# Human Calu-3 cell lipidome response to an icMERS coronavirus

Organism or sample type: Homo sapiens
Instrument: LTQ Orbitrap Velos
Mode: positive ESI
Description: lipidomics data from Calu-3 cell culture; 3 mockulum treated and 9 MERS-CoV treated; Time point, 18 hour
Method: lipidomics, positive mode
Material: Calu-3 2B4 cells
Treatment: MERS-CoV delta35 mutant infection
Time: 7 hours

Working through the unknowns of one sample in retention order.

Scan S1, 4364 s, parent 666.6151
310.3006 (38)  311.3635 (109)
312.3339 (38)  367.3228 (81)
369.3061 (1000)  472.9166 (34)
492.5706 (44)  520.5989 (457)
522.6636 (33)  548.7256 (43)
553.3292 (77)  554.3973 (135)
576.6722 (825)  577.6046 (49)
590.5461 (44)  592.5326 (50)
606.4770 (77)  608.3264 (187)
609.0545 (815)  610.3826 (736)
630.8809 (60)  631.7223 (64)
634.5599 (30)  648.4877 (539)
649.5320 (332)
Ion formula probably C45H80NO2+. A better scan would help confirm this.

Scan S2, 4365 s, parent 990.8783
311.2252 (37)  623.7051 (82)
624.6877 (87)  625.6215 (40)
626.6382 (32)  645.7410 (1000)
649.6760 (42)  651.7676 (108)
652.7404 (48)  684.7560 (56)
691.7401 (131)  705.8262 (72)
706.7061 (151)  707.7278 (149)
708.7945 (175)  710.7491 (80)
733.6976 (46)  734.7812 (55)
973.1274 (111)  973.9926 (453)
Ion formula probably C65H116NO5+. A better scan would help confirm this.

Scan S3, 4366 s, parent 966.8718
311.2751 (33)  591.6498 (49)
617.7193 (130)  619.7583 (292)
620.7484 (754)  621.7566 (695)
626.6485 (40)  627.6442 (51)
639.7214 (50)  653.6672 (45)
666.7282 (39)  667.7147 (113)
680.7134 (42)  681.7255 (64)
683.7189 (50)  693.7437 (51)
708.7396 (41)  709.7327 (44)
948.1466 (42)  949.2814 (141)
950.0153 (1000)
Ion formula probably C63H114NO5+. What was isolated is the M+2 isotope of that ion.

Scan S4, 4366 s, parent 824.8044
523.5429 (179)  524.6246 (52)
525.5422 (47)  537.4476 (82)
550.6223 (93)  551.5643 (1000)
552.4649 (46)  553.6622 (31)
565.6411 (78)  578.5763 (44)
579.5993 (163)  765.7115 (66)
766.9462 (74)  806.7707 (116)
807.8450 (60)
Ion formula probably C52H106NO5+. A better scan would help confirm this. Confidence 0.75.
Fragment ions: 523.5429 C35H71O2+

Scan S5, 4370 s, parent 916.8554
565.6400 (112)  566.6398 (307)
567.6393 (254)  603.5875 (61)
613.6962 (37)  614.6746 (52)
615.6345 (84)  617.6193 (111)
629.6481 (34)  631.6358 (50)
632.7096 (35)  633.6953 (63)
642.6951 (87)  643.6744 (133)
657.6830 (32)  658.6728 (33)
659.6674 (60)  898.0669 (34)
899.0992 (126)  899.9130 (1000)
Ion formula probably C59H112NO5+. What was isolated is the M+2 isotope of that ion.

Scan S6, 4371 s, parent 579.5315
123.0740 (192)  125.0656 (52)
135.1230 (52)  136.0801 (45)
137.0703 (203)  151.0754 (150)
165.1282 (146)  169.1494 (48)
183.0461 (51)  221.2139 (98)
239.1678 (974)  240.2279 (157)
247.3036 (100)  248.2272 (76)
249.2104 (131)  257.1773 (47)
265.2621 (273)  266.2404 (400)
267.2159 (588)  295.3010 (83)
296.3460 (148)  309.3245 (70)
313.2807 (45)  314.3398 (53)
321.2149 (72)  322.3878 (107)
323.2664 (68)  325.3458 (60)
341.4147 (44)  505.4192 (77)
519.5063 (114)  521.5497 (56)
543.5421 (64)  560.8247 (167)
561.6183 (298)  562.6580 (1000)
Composition C37H71O4+; not identified further. A better scan would help confirm this.

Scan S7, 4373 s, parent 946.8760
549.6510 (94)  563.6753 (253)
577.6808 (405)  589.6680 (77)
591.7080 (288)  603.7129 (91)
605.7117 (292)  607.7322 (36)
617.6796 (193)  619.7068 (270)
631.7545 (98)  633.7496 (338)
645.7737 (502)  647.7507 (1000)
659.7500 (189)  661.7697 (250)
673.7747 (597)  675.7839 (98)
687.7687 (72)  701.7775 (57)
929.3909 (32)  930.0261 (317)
Ion formula probably C60H116NO6+.

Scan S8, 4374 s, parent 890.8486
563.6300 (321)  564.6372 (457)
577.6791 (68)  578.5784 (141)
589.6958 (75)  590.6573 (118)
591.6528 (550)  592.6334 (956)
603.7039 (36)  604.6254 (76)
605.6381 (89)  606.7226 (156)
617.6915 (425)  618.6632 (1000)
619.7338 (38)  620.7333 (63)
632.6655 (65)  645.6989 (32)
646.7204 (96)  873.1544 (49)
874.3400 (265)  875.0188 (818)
Ion formula probably C57H112NO5+. A better scan would help confirm this.

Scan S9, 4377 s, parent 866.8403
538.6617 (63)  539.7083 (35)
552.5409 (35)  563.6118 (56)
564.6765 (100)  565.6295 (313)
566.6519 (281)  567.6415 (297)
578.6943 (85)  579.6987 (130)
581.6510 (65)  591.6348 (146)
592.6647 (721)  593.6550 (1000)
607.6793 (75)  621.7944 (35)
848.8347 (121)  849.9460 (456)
Ion formula probably C55H110NO5+. What was isolated is the M+2 isotope of that ion.

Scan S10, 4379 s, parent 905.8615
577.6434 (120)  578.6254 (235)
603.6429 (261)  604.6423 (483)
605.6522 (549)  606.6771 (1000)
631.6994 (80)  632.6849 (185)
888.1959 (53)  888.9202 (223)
Ion formula probably C57H113N2O5+. This ion alone may not settle the call. Confidence 0.54.
Fragment ions: 578.6254 C39H80NO+; 603.6429 C42H83O+

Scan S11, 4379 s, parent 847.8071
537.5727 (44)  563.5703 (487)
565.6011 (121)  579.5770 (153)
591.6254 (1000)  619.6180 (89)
Ion formula probably C55H107O5+. A better scan would help confirm this.

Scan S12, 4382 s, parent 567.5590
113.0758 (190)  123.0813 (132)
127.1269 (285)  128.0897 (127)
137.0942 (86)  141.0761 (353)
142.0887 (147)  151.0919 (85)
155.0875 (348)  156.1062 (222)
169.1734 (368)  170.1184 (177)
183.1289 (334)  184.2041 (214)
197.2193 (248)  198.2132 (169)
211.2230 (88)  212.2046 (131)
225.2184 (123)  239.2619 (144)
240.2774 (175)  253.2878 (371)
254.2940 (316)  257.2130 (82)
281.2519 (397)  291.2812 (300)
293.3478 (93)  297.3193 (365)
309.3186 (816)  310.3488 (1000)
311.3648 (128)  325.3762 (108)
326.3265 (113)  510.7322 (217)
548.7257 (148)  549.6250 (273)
Ion formula probably C39H71N2+. A better scan would help confirm this.

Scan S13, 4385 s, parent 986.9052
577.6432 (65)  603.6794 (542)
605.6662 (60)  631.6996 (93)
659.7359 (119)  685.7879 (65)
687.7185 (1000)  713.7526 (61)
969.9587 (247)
Ion formula probably C63H120NO6+.

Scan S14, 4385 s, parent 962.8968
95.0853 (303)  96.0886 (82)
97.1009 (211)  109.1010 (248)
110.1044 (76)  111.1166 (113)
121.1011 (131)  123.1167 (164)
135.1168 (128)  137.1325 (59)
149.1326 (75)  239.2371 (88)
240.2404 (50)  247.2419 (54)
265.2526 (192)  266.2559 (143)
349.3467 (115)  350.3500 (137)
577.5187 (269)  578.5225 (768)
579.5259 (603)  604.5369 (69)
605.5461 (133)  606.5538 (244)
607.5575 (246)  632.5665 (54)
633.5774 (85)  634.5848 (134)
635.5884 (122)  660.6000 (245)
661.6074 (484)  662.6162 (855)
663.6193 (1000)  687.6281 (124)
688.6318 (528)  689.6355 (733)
Ion formula probably C61H118NO6+. What was isolated is the M+2 isotope of that ion.

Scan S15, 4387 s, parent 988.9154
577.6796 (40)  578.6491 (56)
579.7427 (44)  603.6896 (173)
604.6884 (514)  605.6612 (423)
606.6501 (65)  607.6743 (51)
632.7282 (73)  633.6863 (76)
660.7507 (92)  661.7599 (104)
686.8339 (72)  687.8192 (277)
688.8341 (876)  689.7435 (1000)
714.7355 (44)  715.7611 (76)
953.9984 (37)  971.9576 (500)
Ion formula probably C63H120NO6+. Class: Glycerolipids. What was isolated is the M+2 isotope of that ion. Confidence 0.88.

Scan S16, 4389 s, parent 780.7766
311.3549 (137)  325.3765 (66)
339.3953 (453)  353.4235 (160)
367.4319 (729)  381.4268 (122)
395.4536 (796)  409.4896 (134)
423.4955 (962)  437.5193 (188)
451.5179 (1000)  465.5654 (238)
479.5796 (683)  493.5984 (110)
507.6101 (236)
Ion formula probably C50H102NO4+. A better scan would help confirm this.
